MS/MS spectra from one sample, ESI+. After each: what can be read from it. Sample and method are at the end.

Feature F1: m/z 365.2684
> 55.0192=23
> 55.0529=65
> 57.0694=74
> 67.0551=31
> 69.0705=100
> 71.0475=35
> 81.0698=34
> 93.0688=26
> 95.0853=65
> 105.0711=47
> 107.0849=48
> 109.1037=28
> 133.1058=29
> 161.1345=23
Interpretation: Peaks explained: 107.0849 C8H11+, 95.0853 C7H11+, 71.0475 C4H7O+, 69.0705 C5H9+, 57.0694 C4H9+, 55.0529 C4H7+. Ion formula probably C22H37O4+. Confidence 0.80. Retention time: 49.1 min.

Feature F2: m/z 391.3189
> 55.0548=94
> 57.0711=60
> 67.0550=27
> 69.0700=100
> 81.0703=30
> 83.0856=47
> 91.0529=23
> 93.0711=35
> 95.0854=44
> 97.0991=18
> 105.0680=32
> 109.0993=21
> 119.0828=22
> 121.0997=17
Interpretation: Composition C25H43O3+; not identified further. This scan alone may not settle the call. Confidence 0.93. Retention time: 49.1 min.

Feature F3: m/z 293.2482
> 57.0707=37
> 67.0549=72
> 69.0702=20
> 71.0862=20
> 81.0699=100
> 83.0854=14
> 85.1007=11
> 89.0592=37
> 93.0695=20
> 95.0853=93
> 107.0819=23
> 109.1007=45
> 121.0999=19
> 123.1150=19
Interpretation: A weak lead: FA 18:3 methyl ester, C19H32O2, [M+H]+. Confidence 0.58. Retention time: 49.1 min.

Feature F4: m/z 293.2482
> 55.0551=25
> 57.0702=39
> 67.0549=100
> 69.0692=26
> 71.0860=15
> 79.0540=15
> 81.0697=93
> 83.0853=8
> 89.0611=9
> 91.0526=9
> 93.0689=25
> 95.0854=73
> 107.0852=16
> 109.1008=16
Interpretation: A weak lead: FA 18:3 methyl ester, C19H32O2, [M+H]+. Confidence 0.57. Retention time: 49.1 min.

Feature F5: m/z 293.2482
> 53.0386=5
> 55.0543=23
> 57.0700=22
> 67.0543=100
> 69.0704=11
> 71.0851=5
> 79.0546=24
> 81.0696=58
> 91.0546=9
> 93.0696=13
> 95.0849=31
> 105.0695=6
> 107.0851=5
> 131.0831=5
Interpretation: A weak lead: FA 18:3 methyl ester, C19H32O2, [M+H]+. Confidence 0.52. Retention time: 49.1 min.

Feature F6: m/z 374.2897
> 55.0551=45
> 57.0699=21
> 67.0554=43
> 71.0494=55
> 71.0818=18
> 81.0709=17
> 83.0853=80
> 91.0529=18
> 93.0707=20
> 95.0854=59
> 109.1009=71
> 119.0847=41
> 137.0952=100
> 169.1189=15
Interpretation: Main product ions: 137.0952 C9H13O+, 109.1009 C8H13+, 83.0853 C6H11+. Ion formula probably C20H40NO5+. Confidence 0.67. Retention time: 49.1 min.

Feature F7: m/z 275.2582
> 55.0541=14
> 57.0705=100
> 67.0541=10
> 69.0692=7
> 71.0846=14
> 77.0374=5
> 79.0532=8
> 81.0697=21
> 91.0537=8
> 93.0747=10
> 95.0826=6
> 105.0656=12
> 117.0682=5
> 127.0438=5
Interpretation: Ion C16H35O3+, likely [M+H]+ of C16H34O3; structure open. This scan alone may not settle the call. Confidence 0.92. Retention time: 49.1 min.
Chance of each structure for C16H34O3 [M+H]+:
- 2-(2-dodecoxyethoxy)ethanol, CCCCCCCCCCCCOCCOCCO 0.30
- 2-[2-(10-methylundecoxy)ethoxy]ethanol, CC(C)CCCCCCCCCOCCOCCO 0.04
- 3-dodecoxy-2-methoxypropan-1-ol, CCCCCCCCCCCCOCC(CO)OC 0.03
- none of these 0.63

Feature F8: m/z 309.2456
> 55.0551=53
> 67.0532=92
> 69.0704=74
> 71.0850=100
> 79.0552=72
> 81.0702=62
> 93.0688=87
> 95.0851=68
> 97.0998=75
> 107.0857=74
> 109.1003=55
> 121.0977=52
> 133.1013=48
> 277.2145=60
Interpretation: Low-mass fragments fit 97.0998 C7H13+, 71.0850 C5H11+, 69.0704 C5H9+. Retention time: 49.2 min.

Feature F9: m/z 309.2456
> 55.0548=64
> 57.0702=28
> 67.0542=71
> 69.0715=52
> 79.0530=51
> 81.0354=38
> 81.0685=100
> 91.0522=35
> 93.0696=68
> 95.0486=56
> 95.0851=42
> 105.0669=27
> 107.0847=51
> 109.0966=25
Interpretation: Low-mass fragments fit 93.0696 C7H9+, 67.0542 C5H7+, 55.0548 C4H7+. Retention time: 49.2 min.

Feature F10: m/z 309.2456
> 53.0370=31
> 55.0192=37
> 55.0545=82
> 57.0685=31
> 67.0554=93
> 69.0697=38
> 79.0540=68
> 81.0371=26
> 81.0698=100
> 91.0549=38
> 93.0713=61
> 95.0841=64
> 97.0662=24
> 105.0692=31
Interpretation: Low-mass fragments fit 81.0698 C6H9+, 67.0554 C5H7+, 55.0545 C4H7+. Retention time: 49.2 min.

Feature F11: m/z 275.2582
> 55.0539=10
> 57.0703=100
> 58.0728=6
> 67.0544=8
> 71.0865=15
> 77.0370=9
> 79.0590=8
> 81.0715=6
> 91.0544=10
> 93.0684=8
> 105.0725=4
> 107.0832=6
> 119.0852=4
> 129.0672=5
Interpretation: Ion C16H35O3+, likely [M+H]+ of C16H34O3; structure open. This scan alone may not settle the call. Confidence 0.92. Retention time: 49.2 min.
Chance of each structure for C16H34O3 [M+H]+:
- 2-(2-dodecoxyethoxy)ethanol, CCCCCCCCCCCCOCCOCCO 0.30
- 2-[2-(10-methylundecoxy)ethoxy]ethanol, CC(C)CCCCCCCCCOCCOCCO 0.04
- 3-dodecoxy-2-methoxypropan-1-ol, CCCCCCCCCCCCOCC(CO)OC 0.03
- none of these 0.63

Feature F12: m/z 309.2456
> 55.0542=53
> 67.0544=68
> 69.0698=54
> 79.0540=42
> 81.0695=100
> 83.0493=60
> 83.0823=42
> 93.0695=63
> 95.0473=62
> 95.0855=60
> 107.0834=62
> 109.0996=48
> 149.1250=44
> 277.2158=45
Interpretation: Low-mass fragments fit 93.0695 C7H9+, 81.0695 C6H9+, 67.0544 C5H7+. Retention time: 49.2 min.

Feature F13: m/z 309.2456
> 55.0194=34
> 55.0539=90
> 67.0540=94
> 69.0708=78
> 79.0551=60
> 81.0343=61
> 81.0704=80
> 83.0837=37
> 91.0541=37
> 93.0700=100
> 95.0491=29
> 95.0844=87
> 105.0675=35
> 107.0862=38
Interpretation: Low-mass fragments fit 93.0700 C7H9+, 67.0540 C5H7+, 55.0539 C4H7+. Retention time: 49.2 min.

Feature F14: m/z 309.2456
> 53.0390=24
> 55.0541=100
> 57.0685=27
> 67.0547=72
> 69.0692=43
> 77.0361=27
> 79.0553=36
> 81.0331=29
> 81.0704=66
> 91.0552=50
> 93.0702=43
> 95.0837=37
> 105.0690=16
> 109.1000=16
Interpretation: Low-mass fragments fit 81.0704 C6H9+, 67.0547 C5H7+, 55.0541 C4H7+. Retention time: 49.2 min.

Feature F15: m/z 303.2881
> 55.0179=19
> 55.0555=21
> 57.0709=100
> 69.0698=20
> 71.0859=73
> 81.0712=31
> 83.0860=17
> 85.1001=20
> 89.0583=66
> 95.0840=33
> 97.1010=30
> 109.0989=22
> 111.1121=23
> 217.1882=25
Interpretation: Ion formula probably C18H39O3+. This scan alone may not settle the call. Confidence 0.66. Retention time: 49.2 min.
Chance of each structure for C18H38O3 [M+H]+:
- octadecane-1,2,3-triol, CCCCCCCCCCCCCCCC(O)C(O)CO 0.15
- octadecane-1,3,4-triol, CCCCCCCCCCCCCCC(O)C(O)CCO 0.05
- octadecane-1,9,10-triol, CCCCCCCCC(O)C(O)CCCCCCCCO 0.03
- none of these 0.77

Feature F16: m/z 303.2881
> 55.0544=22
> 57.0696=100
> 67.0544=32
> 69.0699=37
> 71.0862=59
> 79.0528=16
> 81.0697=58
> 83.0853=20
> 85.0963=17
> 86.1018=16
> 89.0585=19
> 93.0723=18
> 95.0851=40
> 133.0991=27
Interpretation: Ion formula probably C18H39O3+. This scan alone may not settle the call. Confidence 0.69. Retention time: 49.3 min.
Chance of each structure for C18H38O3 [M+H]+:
- octadecane-1,2,3-triol, CCCCCCCCCCCCCCCC(O)C(O)CO 0.15
- octadecane-1,3,4-triol, CCCCCCCCCCCCCCC(O)C(O)CCO 0.05
- octadecane-1,9,10-triol, CCCCCCCCC(O)C(O)CCCCCCCCO 0.03
- none of these 0.77

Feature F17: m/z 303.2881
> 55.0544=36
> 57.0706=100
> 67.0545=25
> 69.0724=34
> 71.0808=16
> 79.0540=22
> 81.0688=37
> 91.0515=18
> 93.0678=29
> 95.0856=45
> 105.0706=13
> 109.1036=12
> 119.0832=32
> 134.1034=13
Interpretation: Ion formula probably C18H39O3+. This scan alone may not settle the call. Confidence 0.73. Retention time: 49.3 min.
Chance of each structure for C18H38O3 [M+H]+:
- octadecane-1,2,3-triol, CCCCCCCCCCCCCCCC(O)C(O)CO 0.15
- octadecane-1,3,4-triol, CCCCCCCCCCCCCCC(O)C(O)CCO 0.05
- octadecane-1,9,10-triol, CCCCCCCCC(O)C(O)CCCCCCCCO 0.03
- none of these 0.77

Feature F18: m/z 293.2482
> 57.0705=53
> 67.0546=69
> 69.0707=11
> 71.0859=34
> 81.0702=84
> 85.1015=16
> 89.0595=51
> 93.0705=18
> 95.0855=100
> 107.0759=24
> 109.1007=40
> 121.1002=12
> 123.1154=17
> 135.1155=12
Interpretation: Main product ions: 95.0855 C7H11+, 81.0702 C6H9+, 67.0546 C5H7+. A weak lead: FA 18:3 methyl ester, C19H32O2, [M+H]+. Confidence 0.56. Retention time: 49.3 min.

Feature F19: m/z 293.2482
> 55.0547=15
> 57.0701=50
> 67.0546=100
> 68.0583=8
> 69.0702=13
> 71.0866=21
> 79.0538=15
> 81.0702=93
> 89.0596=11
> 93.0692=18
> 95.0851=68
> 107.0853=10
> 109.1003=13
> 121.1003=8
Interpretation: Fragment formulas: 95.0851 C7H11+, 93.0692 C7H9+, 81.0702 C6H9+, 71.0866 C5H11+, 67.0546 C5H7+, 57.0701 C4H9+. A weak lead: FA 18:3 methyl ester, C19H32O2, [M+H]+. Confidence 0.56. Retention time: 49.3 min.

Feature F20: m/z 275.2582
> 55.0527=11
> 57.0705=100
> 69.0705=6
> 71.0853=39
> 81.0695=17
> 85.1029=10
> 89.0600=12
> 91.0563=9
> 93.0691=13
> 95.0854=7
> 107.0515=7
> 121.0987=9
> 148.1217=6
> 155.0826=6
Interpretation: Ion formula probably C16H35O3+. Confidence 0.66. Retention time: 49.3 min.
Chance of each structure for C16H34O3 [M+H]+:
- 2-(2-dodecoxyethoxy)ethanol, CCCCCCCCCCCCOCCOCCO 0.42
- none of these 0.58

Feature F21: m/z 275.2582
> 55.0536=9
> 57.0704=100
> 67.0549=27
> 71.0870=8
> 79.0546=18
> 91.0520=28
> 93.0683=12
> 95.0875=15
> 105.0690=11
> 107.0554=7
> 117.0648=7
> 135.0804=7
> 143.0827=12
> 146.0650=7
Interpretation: Ion C16H35O3+, likely [M+H]+ of C16H34O3; structure open. This scan alone may not settle the call. Confidence 0.92. Retention time: 49.3 min.
Chance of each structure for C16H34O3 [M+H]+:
- 2-(2-dodecoxyethoxy)ethanol, CCCCCCCCCCCCOCCOCCO 0.30
- 2-[2-(10-methylundecoxy)ethoxy]ethanol, CC(C)CCCCCCCCCOCCOCCO 0.04
- 3-dodecoxy-2-methoxypropan-1-ol, CCCCCCCCCCCCOCC(CO)OC 0.03
- none of these 0.63

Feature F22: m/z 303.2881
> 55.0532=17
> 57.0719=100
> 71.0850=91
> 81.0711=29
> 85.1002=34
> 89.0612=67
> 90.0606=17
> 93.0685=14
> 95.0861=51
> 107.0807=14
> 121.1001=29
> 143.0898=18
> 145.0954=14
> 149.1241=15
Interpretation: Fragment formulas: 95.0861 C7H11+, 85.1002 C6H13+, 71.0850 C5H11+, 55.0532 C4H7+. Ion formula probably C18H39O3+. Much of the strong signal is not assigned to this ion. Retention time: 49.3 min.

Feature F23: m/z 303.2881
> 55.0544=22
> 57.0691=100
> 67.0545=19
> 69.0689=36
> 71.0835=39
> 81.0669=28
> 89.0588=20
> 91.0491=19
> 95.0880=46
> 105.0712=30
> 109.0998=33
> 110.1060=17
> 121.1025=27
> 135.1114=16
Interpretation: Ion formula probably C18H39O3+. This scan alone may not settle the call. Retention time: 49.3 min.

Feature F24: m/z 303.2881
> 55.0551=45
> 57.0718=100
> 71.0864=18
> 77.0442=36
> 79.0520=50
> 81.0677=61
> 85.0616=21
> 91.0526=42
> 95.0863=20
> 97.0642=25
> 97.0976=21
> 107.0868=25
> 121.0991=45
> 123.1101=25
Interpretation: Ion formula probably C18H39O3+. This scan alone may not settle the call. Much of the strong signal is not assigned to this ion. Retention time: 49.3 min.

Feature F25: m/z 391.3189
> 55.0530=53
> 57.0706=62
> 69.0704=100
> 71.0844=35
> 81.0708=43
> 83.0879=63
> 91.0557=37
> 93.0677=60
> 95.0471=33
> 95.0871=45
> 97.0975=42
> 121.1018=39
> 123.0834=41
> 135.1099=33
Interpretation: Composition C25H43O3+; not identified further. This scan alone may not settle the call. Confidence 0.93. Retention time: 49.3 min.

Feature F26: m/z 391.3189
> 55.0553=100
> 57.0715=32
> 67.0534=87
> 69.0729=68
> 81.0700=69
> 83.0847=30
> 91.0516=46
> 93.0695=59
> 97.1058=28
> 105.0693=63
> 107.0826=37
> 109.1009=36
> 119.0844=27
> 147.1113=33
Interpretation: Ion formula probably C25H43O3+. Much of the strong signal is not assigned to this ion. Retention time: 49.3 min.

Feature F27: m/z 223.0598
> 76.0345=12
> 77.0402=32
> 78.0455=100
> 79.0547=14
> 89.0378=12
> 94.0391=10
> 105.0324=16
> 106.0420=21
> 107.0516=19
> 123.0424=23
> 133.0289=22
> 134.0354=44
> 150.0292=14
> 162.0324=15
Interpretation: Likely Isofraxidin, COc1cc2ccc(=O)oc2c(OC)c1O or a close isomer (C11H10O5, [M+H]+). Likely class: Coumarins and derivatives. Confidence 0.83. Retention time: 49.4 min.
Chance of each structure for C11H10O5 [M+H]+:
- Isofraxidin, COc1cc2ccc(=O)oc2c(OC)c1O 0.08
- Fraxidin, COc1cc2ccc(=O)oc2c(O)c1OC 0.08
- none of these 0.84

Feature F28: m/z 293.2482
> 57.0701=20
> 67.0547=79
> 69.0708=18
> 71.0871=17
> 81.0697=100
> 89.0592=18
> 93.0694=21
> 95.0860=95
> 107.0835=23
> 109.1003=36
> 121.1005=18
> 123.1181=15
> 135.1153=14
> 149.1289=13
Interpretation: A weak lead: FA 18:3 methyl ester, C19H32O2, [M+H]+. Confidence 0.58. Retention time: 49.4 min.

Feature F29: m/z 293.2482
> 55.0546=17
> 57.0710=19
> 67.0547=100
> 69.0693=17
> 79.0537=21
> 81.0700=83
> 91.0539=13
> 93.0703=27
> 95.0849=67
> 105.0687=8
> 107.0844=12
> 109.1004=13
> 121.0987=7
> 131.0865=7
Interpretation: A weak lead: FA 18:3 methyl ester, C19H32O2, [M+H]+. Confidence 0.57. Retention time: 49.4 min.

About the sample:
Organism: Sarcandra hainanensis
Acquired on: 6520B Q-TOF LC/MS
This injection: material: plant extract
Study: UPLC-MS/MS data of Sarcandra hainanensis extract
